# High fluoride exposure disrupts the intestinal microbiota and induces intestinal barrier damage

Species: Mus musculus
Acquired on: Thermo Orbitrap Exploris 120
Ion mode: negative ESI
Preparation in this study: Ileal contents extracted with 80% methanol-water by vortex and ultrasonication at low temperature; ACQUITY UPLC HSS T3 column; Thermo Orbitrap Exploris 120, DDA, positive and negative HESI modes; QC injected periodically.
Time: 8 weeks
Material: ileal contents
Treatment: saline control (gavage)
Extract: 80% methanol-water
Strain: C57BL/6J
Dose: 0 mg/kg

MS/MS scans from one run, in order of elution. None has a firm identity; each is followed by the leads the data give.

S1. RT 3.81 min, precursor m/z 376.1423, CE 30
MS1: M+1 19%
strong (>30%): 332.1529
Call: Tentative composition C16H26NO7S-. A better scan would help confirm this.
Peak assignments: 332.1529: C15H26NO5S- (CO2 lost)

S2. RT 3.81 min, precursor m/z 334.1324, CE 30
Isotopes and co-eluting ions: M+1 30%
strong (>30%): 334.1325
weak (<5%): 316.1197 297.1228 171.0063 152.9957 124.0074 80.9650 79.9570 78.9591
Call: Tentative composition C14H24NO6S-. A better scan would help confirm this.

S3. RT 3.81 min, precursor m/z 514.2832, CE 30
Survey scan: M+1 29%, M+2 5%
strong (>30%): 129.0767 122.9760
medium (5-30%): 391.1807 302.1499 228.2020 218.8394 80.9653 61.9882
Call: Tentative composition C26H44NO7S-.
Peak assignments: 122.9760: C2H3O4S- | 80.9653: HO3S-
